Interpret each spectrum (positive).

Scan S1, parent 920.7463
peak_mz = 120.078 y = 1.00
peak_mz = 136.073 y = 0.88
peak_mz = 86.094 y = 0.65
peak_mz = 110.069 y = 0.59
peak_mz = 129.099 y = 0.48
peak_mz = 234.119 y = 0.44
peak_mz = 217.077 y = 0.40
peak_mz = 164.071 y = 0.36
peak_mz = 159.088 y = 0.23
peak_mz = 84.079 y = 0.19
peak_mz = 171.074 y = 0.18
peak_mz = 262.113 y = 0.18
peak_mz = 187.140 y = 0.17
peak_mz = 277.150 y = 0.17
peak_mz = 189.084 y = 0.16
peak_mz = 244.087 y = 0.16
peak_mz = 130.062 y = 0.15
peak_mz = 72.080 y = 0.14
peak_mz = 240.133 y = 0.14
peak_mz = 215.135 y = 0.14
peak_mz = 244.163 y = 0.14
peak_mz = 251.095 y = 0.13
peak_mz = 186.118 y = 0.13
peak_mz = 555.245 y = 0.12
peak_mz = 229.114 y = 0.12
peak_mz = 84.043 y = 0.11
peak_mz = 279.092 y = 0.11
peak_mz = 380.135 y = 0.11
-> Tentative composition C55H103NO7P+. It comes off at 4.6 min.
Peak formulas, by exact mass: 164.071 C9H10NO2+

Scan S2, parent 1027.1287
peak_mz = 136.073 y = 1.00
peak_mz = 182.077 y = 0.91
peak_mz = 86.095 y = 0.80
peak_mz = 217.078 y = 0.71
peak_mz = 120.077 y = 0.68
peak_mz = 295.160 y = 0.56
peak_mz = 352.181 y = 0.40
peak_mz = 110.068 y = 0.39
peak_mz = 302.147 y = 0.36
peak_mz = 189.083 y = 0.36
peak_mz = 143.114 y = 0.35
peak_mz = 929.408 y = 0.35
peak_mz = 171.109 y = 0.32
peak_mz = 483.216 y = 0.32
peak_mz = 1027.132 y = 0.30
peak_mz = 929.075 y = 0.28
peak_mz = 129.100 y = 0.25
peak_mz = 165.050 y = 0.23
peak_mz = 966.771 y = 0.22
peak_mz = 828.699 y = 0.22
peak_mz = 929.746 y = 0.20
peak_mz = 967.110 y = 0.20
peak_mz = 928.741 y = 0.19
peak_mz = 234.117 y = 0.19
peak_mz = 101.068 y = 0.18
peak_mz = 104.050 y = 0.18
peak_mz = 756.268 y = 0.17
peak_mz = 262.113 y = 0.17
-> Mass differences fit C2H4O2 to 967.110. Fragments with one fitting formula: 104.050 C7H6N+. No confident formula. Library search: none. It comes off at 4.6 min.

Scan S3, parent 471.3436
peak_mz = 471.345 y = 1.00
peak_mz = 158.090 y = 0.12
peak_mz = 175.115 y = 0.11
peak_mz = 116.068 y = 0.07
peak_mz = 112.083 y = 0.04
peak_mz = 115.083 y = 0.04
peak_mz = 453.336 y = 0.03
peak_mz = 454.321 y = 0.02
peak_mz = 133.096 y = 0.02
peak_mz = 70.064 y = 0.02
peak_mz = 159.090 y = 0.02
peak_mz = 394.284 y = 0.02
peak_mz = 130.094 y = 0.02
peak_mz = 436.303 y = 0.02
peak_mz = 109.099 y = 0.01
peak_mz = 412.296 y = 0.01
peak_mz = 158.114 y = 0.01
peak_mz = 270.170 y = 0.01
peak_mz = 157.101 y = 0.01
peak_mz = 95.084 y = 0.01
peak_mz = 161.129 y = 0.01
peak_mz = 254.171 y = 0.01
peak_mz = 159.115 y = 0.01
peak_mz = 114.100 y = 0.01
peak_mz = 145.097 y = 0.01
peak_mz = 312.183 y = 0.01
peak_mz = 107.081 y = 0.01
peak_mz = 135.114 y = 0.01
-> Mass differences fit H2O + NH3 to 436.303. Fragments with one fitting formula: 157.101 C12H13+, 133.096 C5H13N2O2+, 70.064 C4H8N+. No confident formula. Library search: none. It comes off at 4.7 min.

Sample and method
Organism or sample type: Mus musculus
Acquired on: maXis
Study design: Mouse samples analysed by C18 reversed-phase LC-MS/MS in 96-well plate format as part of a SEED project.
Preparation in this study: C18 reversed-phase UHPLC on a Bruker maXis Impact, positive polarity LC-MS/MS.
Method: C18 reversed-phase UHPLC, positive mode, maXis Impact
Dataset: SEED - select analysis files
